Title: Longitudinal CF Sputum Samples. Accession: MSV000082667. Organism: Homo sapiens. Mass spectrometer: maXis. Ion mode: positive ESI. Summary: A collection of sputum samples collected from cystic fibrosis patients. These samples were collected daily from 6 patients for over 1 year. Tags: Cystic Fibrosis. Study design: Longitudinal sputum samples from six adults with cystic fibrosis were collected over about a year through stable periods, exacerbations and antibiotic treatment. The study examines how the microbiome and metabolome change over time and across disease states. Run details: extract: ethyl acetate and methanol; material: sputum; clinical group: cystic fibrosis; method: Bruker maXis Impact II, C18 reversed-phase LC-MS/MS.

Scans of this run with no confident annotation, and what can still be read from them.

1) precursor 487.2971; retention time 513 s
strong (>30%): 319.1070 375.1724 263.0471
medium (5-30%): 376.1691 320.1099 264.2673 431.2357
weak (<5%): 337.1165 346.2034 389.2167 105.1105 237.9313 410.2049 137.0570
[M+H]+ of C29H43O4P; best candidate, uncertain: CC(C)(C)c1cc2c(c(C(C)(C)C)c1)OP(=O)(O)Oc1c(cc(C(C)(C)C)cc1C(C)(C)C)C2. This scan alone may not settle the call.
Structure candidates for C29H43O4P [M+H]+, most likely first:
  CC(C)(C)c1cc2c(c(C(C)(C)C)c1)OP(=O)(O)Oc1c(cc(C(C)(C)C)cc1C(C)(C)C)C2 53%
  other 47%
Peaks:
  m/z 431.2357 C25H36O4P+ (C4H8 lost)
  m/z 375.1724 C21H28O4P+
  m/z 319.1070 C17H20O4P+

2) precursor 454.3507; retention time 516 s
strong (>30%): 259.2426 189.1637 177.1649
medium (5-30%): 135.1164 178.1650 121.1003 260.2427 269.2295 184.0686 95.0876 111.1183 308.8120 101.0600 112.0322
Tentative composition C26H48NO5+.
Peaks:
  m/z 259.2426 C19H31+
  m/z 189.1637 C14H21+
  m/z 177.1649 C13H21+
  m/z 135.1164 C10H15+
  m/z 121.1003 C9H13+
  m/z 101.0600 C5H9O2+

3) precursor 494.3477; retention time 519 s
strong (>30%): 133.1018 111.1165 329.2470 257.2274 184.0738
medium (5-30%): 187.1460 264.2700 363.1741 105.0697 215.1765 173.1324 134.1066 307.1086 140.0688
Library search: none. No confident formula. Fragments with one fitting formula: 173.1324 C13H17+, 133.1018 C10H13+, 111.1165 C8H15+, 105.0697 C8H9+.

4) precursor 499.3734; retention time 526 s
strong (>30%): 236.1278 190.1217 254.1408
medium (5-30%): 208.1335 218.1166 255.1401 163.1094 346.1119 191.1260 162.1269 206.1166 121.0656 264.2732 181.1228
Tentative composition C27H51N2O6+.
Peaks:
  m/z 236.1278 C13H18NO3+
  m/z 218.1166 C13H16NO2+
  m/z 208.1335 C12H18NO2+
  m/z 206.1166 C12H16NO2+
  m/z 190.1217 C12H16NO+
  m/z 181.1228 C11H17O2+
  m/z 162.1269 C11H16N+
  m/z 121.0656 C8H9O+

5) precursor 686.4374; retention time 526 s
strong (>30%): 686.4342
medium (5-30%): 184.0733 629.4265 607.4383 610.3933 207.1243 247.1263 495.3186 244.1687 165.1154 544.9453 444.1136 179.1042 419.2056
Tentatively the lipid PS 30:2 (C36H66NO10P, [M+H-H2O]+).
Peaks:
  m/z 686.4342 precursor
  m/z 244.1687 C16H22NO+
  m/z 184.0733 C5H15NO4P+

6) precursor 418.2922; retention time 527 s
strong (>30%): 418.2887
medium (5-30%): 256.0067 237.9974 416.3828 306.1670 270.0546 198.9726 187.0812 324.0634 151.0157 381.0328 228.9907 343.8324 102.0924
Tentative composition C23H41NNaO4+. This ion alone may not settle the call.

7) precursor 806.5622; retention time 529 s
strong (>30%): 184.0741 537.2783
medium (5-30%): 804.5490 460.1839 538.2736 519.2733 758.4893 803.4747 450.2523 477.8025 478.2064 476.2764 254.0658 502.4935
Tentative composition C46H81NO8P+. This scan alone may not settle the call.

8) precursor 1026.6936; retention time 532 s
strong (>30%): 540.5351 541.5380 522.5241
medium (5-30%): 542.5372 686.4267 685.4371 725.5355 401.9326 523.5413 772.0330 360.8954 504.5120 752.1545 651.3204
Tentative composition C52H100NO18+. Much of the strong signal is not assigned to this ion.
